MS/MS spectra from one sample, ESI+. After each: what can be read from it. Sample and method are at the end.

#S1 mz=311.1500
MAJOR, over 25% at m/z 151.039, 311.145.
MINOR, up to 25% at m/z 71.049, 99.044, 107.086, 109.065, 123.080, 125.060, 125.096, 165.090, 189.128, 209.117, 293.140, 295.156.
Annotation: Losses from the precursor: H2O to 293.140. Formula candidates: C17H19N4O2+, score 0.53. If right, neutral C17H18N4O2, [M+H]+. Under C17H19N4O2+: fragment formulas: 293.140 C17H17N4O+, 189.128 C13H17O+, 125.060 C7H9O2+, 109.065 C7H9O+, 107.086 C8H11+, 99.044 C5H7O2+, 71.049 C4H7O+. RT 127 s.

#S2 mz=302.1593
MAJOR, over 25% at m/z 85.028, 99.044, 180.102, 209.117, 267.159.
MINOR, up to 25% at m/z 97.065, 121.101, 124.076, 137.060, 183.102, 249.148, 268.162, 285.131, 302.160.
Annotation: Ion formula probably C14H24NO6+. Confidence 0.61. RT 158 s.
Annotated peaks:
  302.160 precursor
  285.131 C14H21O6+
  209.117 C12H17O3+
  183.102 C10H15O3+
  180.102 C10H14NO2+
  137.060 C8H9O2+
  124.076 C7H10NO+
  121.101 C9H13+
  99.044 C5H7O2+
  97.065 C6H9O+
  85.028 C4H5O2+

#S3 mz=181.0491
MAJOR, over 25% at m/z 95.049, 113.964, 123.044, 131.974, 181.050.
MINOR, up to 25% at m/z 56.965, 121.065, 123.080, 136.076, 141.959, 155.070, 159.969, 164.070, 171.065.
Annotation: Composition C9H9O4+; not identified further. This scan alone may not settle the call. Some main peaks are unassigned, so the spectrum may be mixed. RT 162 s.

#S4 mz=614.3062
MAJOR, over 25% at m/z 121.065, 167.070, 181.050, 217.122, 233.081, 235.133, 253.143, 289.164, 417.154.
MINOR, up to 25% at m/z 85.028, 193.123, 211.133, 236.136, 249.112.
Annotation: [M+NH4]+ of C26H44O15; a weak lead is CC(CC=CCC(C)C(CC(=O)O)OC1OC(COC2OC(C)C(O)C(O)C2O)C(O)C(O)C1O)C(O)CC(=O)O or something close to it. Confidence 0.51. RT 142 s.
Ranked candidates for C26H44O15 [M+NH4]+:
  0.12 CC(CC=CCC(C)C(CC(=O)O)OC1OC(COC2OC(C)C(O)C(O)C2O)C(O)C(O)C1O)C(O)CC(=O)O
  0.88 other
Annotated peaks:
  289.164 C14H25O6+
  253.143 C14H21O4+
  249.112 C14H17O4+
  235.133 C14H19O3+
  233.081 C13H13O4+
  217.122 C14H17O2+
  211.133 C12H19O3+
  193.123 C12H17O2+
  181.050 C9H9O4+
  167.070 C9H11O3+
  121.065 C8H9O+
  85.028 C4H5O2+

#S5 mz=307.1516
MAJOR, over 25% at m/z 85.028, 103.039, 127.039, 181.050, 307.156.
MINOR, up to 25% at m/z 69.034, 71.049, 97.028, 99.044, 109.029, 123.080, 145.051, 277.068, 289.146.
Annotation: Small ions: 103.039 C4H7O3+, 85.028 C4H5O2+. RT 134 s.

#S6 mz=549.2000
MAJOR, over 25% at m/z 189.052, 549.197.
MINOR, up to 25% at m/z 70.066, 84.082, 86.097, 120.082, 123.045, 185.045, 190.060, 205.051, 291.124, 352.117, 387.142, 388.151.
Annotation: Small ions: 120.082 C8H10N+, 86.097 C5H12N+, 84.082 C5H10N+, 70.066 C4H8N+. Possible markers: 120.082 (phenylalanine immonium), 86.097 (leucine or isoleucine immonium), 84.082 (lysine or pipecolate immonium). RT 122 s.

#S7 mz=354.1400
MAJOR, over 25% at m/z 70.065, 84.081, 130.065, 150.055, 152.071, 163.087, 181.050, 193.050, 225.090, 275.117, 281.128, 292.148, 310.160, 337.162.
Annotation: Small ions: 130.065 C9H8N+, 84.081 C5H10N+, 70.065 C4H8N+. Possible markers: 130.065 (indole methylene), 84.081 (lysine or pipecolate immonium), 70.065 (proline immonium). RT 116 s.

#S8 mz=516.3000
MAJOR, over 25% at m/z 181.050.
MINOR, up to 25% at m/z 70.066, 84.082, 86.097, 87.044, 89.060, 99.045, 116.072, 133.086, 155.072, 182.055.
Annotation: Small ions: 116.072 C5H10NO2+, 99.045 C5H7O2+, 89.060 C4H9O2+, 87.044 C4H7O2+, 86.097 C5H12N+, 84.082 C5H10N+, 70.066 C4H8N+. Possible markers: 89.060 (polyethylene glycol unit). RT 132 s.

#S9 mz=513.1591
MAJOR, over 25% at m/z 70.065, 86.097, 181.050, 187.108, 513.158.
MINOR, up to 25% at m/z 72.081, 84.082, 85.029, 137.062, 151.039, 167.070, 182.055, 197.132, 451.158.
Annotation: Small ions: 86.097 C5H12N+, 85.029 C4H5O2+, 84.082 C5H10N+, 72.081 C4H10N+, 70.065 C4H8N+. Possible markers: 86.097 (leucine or isoleucine immonium), 70.065 (proline immonium). RT 139 s.

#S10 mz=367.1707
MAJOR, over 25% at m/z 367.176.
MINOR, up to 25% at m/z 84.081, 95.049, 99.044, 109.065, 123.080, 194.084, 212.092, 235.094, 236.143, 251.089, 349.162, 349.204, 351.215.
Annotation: Losses from the precursor: H2O to 349.162. Small ions: 84.081 C5H10N+. Possible markers: 84.081 (lysine or pipecolate immonium). RT 152 s.

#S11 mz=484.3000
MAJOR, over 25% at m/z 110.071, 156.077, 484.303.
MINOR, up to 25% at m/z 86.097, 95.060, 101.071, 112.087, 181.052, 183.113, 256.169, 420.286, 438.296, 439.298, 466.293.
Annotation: Losses from the precursor: H2O to 466.293, CH2O2 to 438.296, CH2O2 + H2O to 420.286. Formula candidates: C24H42N3O7+, score 0.65. If right, neutral C24H41N3O7, [M+H]+. Under C24H42N3O7+: main product ions: 466.293 C24H40N3O6+, 438.296 C23H40N3O5+, 420.286 C23H38N3O4+, 256.169 C17H22NO+, 183.113 C9H15N2O2+, 156.077 C6H10N3O2+, 112.087 C5H10N3+, 110.071 C5H8N3+, 101.071 C4H9N2O+, 95.060 C5H7N2+, 86.097 C5H12N+. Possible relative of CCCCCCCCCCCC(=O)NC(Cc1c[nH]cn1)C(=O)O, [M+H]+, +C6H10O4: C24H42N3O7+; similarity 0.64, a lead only. RT 168 s.

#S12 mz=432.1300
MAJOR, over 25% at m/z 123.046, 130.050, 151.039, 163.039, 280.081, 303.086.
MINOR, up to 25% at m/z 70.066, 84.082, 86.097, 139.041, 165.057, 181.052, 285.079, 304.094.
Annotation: Losses from the precursor: C5H7NO3 to 303.086. Small ions: 130.050 C5H8NO3+, 86.097 C5H12N+, 84.082 C5H10N+, 70.066 C4H8N+. Possible markers: 86.097 (leucine or isoleucine immonium). RT 113 s.

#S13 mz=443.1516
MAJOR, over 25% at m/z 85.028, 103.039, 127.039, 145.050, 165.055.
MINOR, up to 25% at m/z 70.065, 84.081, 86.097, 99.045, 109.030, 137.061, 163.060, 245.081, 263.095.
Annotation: Small ions: 109.030 C6H5O2+, 103.039 C4H7O3+, 99.045 C5H7O2+, 86.097 C5H12N+, 85.028 C4H5O2+, 84.081 C5H10N+, 70.065 C4H8N+. Possible markers: 86.097 (leucine or isoleucine immonium), 84.081 (lysine or pipecolate immonium), 70.065 (proline immonium). RT 113 s.

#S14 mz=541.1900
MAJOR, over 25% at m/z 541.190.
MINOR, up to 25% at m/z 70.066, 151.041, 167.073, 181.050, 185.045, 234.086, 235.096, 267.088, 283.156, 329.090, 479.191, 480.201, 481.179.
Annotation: Small ions: 70.066 C4H8N+. Possible markers: 70.066 (proline immonium). RT 127 s.

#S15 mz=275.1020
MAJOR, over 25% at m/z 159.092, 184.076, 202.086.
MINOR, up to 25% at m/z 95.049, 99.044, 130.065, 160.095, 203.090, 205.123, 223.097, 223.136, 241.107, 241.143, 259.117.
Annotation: Small ions: 130.065 C9H8N+. Formula candidates: C14H15N2O4+, score 0.23. RT 116 s.

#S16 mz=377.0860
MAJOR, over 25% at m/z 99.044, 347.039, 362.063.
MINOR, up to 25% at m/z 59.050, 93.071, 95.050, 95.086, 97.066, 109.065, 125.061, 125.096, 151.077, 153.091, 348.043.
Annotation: Small ions: 125.061 C7H9O2+, 95.086 C7H11+, 95.050 C6H7O+, 93.071 C7H9+, 59.050 C3H7O+. RT 154 s.

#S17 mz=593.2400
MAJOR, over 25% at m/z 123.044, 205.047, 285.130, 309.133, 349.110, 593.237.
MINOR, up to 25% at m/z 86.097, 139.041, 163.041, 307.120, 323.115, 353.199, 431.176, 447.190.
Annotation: Small ions: 86.097 C5H12N+. Possible markers: 86.097 (leucine or isoleucine immonium). RT 124 s.

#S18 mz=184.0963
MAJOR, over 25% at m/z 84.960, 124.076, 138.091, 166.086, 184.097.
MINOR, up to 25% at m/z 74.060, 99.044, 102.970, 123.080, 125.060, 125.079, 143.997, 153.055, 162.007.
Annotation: C9H14NO3+; most likely C9H13NO3 as [M+H]+. No structure assigned. Confidence 0.83. RT 117 s.
Ranked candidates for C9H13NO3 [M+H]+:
  0.07 CC1(C)OC(=O)C2C(=O)NCCC21
  0.04 O=C(O)CC12CCCN1C(=O)CC2 (in silico)
  0.89 other
Annotated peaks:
  184.097 precursor
  166.086 C9H12NO2+
  153.055 C8H9O3+
  138.091 C8H12NO+
  125.060 C7H9O2+
  124.076 C7H10NO+
  99.044 C5H7O2+
  74.060 C3H8NO+

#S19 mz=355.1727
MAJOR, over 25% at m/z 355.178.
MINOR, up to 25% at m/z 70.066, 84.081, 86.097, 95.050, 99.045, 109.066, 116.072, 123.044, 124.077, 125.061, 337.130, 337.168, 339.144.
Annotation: Small ions: 125.061 C7H9O2+, 124.077 C7H10NO+, 116.072 C5H10NO2+, 109.066 C7H9O+, 99.045 C5H7O2+, 95.050 C6H7O+, 86.097 C5H12N+, 84.081 C5H10N+, 70.066 C4H8N+. Possible markers: 86.097 (leucine or isoleucine immonium), 84.081 (lysine or pipecolate immonium), 70.066 (proline immonium). RT 119 s.

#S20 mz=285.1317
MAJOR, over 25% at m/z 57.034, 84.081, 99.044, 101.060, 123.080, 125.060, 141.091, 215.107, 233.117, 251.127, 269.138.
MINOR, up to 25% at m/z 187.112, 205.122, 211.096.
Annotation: Small ions: 84.081 C5H10N+, 57.034 C3H5O+. Possible markers: 84.081 (lysine or pipecolate immonium). RT 147 s.

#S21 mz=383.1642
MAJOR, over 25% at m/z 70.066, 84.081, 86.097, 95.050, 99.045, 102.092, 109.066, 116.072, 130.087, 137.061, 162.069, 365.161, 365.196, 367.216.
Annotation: Small ions: 130.087 C6H12NO2+, 109.066 C7H9O+, 102.092 C5H12NO+, 99.045 C5H7O2+, 95.050 C6H7O+, 86.097 C5H12N+, 84.081 C5H10N+, 70.066 C4H8N+. Possible markers: 86.097 (leucine or isoleucine immonium), 84.081 (lysine or pipecolate immonium), 70.066 (proline immonium). RT 123 s.

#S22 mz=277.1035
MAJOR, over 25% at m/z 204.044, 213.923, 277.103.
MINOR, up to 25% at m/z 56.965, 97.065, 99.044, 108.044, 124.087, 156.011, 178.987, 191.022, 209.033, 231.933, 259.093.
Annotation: Losses from the precursor: H2O to 259.093. RT 130 s.

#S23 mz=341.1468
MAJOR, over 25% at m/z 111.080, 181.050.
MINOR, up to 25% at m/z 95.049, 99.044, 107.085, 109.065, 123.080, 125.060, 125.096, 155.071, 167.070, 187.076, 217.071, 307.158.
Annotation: C17H22N2NaO4+; most likely C17H22N2O4 as [M+Na]+. No structure assigned. This ion alone may not settle the call. Confidence 0.81. RT 175 s.
Annotated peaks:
  187.076 C12H11O2+
  181.050 C9H9O4+
  167.070 C9H11O3+
  155.071 C8H11O3+
  125.060 C7H9O2+
  111.080 C7H11O+
  109.065 C7H9O+
  107.085 C8H11+
  99.044 C5H7O2+
  95.049 C6H7O+

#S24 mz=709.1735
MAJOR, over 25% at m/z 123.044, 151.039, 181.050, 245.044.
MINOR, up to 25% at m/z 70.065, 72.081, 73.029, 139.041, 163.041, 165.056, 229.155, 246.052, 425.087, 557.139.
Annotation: Small ions: 73.029 C3H5O2+, 72.081 C4H10N+, 70.065 C4H8N+. Possible markers: 70.065 (proline immonium). RT 156 s.

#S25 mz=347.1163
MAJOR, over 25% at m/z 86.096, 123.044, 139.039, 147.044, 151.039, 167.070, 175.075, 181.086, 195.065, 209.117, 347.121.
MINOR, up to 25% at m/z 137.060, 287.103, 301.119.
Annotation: Small ions: 86.096 C5H12N+. Possible markers: 86.096 (leucine or isoleucine immonium). RT 127 s.

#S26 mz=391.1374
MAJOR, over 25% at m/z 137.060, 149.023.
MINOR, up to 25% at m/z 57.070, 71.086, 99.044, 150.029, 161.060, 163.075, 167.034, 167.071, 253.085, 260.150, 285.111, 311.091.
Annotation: Ion formula probably C20H23O8+. Confidence 0.57. RT 147 s.
Annotated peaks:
  311.091 C18H15O5+
  285.111 C17H17O4+
  253.085 C16H13O3+
  167.071 C9H11O3+
  167.034 C8H7O4+
  163.075 C10H11O2+
  161.060 C10H9O2+
  149.023 C8H5O3+
  137.060 C8H9O2+
  99.044 C5H7O2+
  71.086 C5H11+
  57.070 C4H9+

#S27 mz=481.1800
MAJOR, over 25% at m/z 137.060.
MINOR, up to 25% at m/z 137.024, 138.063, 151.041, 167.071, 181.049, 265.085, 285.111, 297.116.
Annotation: C27H29O8+; most likely C27H28O8 as [M+H]+. No structure assigned. Confidence 0.75. RT 157 s.
Annotated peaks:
  285.111 C17H17O4+
  265.085 C17H13O3+
  181.049 C9H9O4+
  167.071 C9H11O3+
  137.060 C8H9O2+
  137.024 C7H5O3+

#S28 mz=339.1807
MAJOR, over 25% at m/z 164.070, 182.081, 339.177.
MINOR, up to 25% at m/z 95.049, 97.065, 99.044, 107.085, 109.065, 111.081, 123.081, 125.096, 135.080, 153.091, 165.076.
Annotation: Small ions: 107.085 C8H11+. Formula candidates: C19H23N4O2+, score 0.34. RT 169 s.

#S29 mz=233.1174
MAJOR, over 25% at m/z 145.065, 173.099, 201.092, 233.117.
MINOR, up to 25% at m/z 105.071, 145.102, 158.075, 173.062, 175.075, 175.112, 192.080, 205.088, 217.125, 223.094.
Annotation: Composition C14H17O3+; not identified further. This scan alone may not settle the call. RT 143 s.

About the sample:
Species: Homo sapiens
MS platform: Q Exactive
Study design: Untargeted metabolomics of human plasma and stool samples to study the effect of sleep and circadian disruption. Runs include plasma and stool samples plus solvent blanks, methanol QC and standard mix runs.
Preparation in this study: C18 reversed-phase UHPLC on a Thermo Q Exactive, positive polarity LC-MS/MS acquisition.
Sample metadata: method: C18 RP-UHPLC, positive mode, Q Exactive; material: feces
Title: ONR HumanStudy
Tags: Sleep
